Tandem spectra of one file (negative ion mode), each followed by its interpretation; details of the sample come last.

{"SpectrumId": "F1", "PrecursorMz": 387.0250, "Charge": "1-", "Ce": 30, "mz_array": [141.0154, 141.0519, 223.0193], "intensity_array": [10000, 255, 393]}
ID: Reads as salt cluster ion (C10H15O10Na4-). Estimated probability 0.79. Observed at 11.8 min.

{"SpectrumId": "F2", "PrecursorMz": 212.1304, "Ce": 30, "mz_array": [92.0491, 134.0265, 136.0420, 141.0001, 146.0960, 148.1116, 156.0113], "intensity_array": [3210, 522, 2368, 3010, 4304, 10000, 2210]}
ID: Candidate ion formulas, none certain: C11H18NO3-, score 0.63. The first would be C11H19NO3 as [M-H]-. The spectrum may be mixed. Observed at 11.8 min.

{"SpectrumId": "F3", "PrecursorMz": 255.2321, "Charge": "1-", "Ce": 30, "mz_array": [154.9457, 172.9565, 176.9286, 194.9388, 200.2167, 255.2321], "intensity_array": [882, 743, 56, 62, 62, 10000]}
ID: Best ion formula, uncertain: C16H31O2-. Observed at 11.8 min.

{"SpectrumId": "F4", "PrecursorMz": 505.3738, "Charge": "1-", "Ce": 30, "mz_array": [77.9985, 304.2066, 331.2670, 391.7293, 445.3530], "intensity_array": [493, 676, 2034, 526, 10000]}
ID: Best ion formula, uncertain: C27H53O8-. This scan alone may not settle the call. Estimated probability 0.88. Observed at 11.8 min.
Peaks:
  445.3530 C25H49O6- (C2H4O2 lost)

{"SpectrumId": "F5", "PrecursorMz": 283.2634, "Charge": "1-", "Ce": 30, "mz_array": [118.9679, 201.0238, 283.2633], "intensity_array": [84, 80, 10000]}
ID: Best ion formula, uncertain: C18H35O2-. Observed at 11.8 min.

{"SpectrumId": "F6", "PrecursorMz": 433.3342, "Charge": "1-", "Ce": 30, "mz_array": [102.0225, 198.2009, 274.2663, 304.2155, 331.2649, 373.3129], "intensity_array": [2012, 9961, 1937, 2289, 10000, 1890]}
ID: Best ion formula, uncertain: C27H45O4-. This scan alone may not settle the call. Observed at 11.8 min.

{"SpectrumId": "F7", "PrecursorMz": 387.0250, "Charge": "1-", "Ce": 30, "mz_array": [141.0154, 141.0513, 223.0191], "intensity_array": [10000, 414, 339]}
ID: Reads as salt cluster ion (C10H15O10Na4-). Estimated probability 0.79. Observed at 11.8 min.

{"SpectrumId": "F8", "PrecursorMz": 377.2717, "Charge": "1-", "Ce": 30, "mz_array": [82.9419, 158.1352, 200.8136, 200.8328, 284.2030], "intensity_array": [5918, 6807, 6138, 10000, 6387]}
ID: Best ion formula, uncertain: C23H37O4-. Much of the strong signal is not assigned to this ion. Observed at 11.8 min.

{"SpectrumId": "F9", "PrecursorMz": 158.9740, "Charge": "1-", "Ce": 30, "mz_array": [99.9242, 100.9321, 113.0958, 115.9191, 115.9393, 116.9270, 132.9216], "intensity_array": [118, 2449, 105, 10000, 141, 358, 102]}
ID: Likely inorganic or metal-containing ion. Estimated probability 0.80. Observed at 11.9 min.

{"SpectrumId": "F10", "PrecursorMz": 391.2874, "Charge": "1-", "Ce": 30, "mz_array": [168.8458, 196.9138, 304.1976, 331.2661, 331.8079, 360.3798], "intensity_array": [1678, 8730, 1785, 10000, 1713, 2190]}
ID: Best ion formula, uncertain: C24H39O4-. This scan alone may not settle the call. Much of the strong signal is not assigned to this ion. Observed at 11.9 min.

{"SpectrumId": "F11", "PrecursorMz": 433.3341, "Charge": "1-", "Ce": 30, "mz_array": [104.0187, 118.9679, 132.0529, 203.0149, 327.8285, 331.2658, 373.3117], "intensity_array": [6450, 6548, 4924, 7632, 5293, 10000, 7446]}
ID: Best ion formula, uncertain: C27H45O4-. Observed at 11.9 min.

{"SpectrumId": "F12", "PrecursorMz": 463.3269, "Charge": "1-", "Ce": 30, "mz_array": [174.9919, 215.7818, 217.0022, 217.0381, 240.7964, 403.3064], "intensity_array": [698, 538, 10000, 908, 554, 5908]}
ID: Best ion formula, uncertain: C24H47O8-. This scan alone may not settle the call. Much of the strong signal is not assigned to this ion. Observed at 11.9 min.

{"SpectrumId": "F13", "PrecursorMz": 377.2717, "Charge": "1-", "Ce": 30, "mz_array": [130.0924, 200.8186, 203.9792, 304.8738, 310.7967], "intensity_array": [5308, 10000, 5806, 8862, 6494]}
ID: Best ion formula, uncertain: C23H37O4-. Much of the strong signal is not assigned to this ion. Observed at 11.9 min.

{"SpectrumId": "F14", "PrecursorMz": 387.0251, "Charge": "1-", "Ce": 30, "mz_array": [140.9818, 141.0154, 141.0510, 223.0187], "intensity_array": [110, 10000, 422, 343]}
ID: Reads as salt cluster ion (C10H15O10Na4-). Estimated probability 0.79. Observed at 11.9 min.

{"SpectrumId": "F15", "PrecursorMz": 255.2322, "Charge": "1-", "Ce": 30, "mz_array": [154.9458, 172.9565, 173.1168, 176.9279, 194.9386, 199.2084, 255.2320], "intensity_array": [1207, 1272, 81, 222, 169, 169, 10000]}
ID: Best ion formula, uncertain: C16H31O2-. Observed at 11.9 min.

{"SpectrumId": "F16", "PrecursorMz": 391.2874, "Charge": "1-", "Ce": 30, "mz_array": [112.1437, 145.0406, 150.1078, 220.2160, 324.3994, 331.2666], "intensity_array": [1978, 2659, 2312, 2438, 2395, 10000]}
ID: Best ion formula, uncertain: C24H39O4-. Observed at 11.9 min.

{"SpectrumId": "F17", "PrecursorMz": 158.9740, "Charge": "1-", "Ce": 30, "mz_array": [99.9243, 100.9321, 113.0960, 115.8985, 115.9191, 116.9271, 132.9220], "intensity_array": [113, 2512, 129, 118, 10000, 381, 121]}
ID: Likely inorganic or metal-containing ion. Estimated probability 0.80. Observed at 11.9 min.

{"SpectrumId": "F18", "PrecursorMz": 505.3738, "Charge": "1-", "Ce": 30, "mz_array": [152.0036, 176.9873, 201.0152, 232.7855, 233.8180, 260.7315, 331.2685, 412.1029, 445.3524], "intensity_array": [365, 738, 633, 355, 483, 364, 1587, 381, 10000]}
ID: Best ion formula, uncertain: C27H53O8-. This scan alone may not settle the call. Estimated probability 0.90. Observed at 11.9 min.
Peaks:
  445.3524 C25H49O6- (C2H4O2 lost)

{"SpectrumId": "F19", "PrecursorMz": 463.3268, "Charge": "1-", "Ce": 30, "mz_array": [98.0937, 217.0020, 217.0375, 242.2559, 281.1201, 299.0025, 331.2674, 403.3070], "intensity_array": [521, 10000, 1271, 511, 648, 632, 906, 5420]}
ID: Best ion formula, uncertain: C24H47O8-. This scan alone may not settle the call. Much of the strong signal is not assigned to this ion. Observed at 11.9 min.

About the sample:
Organism: Homo sapiens
MS platform: Thermo Q Exactive Plus Orbitrap
Method: CSH, negative mode
Time: time point 19
Material: jejunum lumen supernatant
Run details: factor: Time point 19
Study: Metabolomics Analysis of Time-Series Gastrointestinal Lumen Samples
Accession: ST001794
